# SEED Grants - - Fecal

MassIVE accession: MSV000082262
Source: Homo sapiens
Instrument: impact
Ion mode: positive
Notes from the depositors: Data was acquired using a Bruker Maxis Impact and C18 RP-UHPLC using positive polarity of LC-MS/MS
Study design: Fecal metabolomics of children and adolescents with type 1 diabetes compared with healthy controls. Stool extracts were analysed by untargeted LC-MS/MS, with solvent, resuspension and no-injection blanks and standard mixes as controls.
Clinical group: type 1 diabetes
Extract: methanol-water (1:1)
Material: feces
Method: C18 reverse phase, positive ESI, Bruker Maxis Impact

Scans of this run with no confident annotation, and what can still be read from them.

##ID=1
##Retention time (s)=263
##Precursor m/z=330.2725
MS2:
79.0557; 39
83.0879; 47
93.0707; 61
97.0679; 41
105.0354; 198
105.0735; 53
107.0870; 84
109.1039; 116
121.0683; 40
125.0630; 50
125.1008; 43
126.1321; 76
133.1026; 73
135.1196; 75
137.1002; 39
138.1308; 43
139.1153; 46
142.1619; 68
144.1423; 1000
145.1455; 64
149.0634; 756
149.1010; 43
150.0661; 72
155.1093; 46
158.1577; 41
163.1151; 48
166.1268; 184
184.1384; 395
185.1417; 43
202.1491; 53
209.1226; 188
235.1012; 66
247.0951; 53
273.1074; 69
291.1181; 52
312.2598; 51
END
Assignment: Low-mass fragments fit 107.0870 C8H11+, 93.0707 C7H9+. Formula: undetermined. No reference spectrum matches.

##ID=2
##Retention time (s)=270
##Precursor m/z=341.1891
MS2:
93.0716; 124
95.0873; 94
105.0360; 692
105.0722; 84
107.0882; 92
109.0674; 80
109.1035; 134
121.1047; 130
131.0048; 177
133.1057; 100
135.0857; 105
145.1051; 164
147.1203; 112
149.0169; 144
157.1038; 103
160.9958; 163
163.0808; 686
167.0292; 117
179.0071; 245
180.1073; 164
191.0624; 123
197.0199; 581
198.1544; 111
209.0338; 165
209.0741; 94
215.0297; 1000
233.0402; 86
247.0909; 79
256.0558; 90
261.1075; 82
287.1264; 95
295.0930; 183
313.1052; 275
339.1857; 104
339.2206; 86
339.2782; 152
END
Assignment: Low-mass fragments fit 95.0873 C7H11+, 93.0716 C7H9+. Formula: undetermined. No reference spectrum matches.

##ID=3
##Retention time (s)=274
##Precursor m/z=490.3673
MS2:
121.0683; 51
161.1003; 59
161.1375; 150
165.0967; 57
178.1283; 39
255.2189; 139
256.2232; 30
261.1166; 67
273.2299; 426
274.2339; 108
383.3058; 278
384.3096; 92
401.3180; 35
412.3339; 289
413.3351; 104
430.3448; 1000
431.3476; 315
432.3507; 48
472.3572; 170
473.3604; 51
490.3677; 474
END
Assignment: Precursor loses H2O to 472.3572, C2H4O2 to 430.3448. Formula: undetermined. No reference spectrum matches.

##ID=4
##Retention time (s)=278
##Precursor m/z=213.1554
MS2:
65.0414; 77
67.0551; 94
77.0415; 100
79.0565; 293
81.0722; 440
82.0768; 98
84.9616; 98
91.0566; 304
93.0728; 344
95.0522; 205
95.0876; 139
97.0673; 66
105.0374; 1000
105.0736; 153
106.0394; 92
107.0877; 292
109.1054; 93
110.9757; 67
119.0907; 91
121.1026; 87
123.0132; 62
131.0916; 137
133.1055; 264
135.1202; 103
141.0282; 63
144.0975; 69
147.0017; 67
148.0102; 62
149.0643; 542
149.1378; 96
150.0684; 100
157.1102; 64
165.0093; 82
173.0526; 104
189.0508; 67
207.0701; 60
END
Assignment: Formula: undetermined. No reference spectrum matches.

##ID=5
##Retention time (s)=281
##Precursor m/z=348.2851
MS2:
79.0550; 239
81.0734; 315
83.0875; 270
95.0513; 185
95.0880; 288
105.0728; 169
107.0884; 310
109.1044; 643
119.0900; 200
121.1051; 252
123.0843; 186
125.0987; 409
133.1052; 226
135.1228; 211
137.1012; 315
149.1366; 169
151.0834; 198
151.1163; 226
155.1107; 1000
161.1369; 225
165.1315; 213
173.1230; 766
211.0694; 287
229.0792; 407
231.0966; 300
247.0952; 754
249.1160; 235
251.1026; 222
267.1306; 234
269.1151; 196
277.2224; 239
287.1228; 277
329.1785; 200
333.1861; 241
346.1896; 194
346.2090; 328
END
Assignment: Low-mass fragments fit 83.0875 C6H11+, 79.0550 C6H7+. Formula: undetermined. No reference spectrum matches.

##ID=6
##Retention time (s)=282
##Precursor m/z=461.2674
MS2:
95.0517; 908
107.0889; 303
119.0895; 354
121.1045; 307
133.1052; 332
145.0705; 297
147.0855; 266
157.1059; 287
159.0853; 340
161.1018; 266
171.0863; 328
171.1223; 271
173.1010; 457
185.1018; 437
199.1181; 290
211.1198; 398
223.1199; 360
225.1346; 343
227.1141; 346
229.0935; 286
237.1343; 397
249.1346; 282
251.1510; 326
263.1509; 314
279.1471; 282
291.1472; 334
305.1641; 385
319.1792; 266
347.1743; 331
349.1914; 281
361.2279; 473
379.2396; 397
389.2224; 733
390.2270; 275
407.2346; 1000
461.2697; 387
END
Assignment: Precursor loses 3 H2O to 407.2346. Formula: undetermined. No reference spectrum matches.

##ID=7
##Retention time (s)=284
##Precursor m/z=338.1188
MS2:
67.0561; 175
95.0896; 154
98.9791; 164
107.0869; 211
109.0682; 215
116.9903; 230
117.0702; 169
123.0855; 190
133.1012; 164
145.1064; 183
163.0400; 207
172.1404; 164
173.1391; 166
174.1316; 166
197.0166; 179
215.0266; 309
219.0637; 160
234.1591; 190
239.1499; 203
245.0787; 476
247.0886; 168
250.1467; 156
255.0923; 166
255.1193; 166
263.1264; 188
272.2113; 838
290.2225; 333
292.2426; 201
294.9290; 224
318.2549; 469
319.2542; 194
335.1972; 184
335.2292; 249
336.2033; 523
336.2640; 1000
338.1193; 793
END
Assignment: Low-mass fragments fit 107.0869 C8H11+, 67.0561 C5H7+. Formula: undetermined. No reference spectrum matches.

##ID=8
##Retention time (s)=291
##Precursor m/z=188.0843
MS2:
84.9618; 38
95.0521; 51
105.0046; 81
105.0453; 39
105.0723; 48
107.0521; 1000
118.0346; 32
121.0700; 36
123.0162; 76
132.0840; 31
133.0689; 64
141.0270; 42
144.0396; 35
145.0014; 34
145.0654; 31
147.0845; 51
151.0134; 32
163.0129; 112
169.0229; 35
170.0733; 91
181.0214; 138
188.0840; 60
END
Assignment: Formula candidates: C7H14N3OS+ 0.37. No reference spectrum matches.

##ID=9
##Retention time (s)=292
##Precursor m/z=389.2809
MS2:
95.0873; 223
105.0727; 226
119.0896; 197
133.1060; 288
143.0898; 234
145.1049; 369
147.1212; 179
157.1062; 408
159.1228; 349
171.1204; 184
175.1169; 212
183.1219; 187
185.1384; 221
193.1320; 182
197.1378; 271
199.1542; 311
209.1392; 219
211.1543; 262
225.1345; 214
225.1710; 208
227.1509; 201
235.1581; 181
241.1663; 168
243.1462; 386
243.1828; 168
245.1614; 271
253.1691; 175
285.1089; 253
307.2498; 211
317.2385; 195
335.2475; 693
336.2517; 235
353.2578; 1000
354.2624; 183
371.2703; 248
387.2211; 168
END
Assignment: Precursor loses H2O to 371.2703, 2 H2O to 353.2578, 3 H2O to 335.2475. Low-mass fragments fit 95.0873 C7H11+. Formula: undetermined. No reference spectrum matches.

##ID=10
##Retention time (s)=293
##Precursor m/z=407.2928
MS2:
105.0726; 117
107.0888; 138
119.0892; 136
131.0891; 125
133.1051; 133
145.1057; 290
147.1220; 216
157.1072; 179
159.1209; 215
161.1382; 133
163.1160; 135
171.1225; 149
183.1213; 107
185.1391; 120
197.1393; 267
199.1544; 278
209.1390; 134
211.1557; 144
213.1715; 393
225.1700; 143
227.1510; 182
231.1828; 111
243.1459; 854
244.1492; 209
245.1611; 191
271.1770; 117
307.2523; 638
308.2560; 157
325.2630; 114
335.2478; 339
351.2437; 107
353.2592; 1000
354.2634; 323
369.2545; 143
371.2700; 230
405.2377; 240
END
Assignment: Precursor loses 2 H2O to 371.2700, 3 H2O to 353.2592. Formula: undetermined. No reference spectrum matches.

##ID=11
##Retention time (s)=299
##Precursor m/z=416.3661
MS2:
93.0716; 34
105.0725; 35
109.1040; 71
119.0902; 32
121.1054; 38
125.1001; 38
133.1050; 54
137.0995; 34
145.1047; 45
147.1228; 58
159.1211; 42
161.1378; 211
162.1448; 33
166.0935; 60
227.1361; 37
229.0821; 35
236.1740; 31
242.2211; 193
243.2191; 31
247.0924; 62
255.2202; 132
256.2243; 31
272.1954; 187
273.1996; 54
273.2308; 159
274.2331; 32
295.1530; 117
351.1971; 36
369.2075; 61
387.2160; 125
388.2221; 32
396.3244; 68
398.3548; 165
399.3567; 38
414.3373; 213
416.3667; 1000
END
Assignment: Precursor loses H2O to 398.3548. Low-mass fragments fit 93.0716 C7H9+. Formula: undetermined. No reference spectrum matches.

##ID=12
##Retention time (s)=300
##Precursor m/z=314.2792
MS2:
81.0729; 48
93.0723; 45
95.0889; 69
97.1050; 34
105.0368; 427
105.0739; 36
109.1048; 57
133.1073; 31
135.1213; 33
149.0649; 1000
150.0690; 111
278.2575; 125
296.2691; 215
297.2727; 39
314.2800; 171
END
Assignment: Precursor loses H2O to 296.2691, 2 H2O to 278.2575. Formula: undetermined. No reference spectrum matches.

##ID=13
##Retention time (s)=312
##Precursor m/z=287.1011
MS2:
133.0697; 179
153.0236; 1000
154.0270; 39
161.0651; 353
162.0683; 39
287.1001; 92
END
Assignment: Formula candidates: C13H14F3N2O2+ 0.11. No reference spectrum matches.

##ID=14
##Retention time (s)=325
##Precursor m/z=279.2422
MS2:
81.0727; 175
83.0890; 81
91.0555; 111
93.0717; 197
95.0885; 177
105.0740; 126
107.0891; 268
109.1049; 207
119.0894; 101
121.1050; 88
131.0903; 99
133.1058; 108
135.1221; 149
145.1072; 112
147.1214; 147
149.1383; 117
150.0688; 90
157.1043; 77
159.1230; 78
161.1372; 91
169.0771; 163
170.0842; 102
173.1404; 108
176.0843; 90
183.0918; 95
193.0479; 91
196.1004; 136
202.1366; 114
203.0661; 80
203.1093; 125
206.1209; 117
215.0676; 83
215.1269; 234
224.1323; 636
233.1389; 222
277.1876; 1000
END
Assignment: Low-mass fragments fit 93.0717 C7H9+. Formula: undetermined. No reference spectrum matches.

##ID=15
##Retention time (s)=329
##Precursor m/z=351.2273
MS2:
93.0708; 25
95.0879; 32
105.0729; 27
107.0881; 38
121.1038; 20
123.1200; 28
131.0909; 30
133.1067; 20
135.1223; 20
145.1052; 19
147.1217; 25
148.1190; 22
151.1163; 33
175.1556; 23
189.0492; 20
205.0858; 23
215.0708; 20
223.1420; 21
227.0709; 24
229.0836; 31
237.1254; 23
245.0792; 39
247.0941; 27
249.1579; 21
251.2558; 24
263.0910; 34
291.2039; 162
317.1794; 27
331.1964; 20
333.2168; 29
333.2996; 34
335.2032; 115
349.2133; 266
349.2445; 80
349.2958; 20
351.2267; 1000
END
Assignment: Precursor loses H2O to 333.2168, C2H4O2 to 291.2039. Low-mass fragments fit 93.0708 C7H9+. Formula: undetermined. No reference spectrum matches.

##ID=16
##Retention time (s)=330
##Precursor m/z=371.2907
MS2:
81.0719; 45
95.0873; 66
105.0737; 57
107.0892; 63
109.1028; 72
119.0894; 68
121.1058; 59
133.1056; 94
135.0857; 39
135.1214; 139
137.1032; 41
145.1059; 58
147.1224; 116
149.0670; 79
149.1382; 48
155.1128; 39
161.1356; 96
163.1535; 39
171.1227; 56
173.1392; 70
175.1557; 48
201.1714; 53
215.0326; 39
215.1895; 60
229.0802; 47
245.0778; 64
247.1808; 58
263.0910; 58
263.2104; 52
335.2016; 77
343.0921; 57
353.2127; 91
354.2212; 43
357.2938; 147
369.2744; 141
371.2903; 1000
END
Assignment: Low-mass fragments fit 149.1382 C5H17N4O+, 109.1028 C8H13+, 95.0873 C7H11+, 81.0719 C6H9+. Formula: undetermined. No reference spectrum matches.
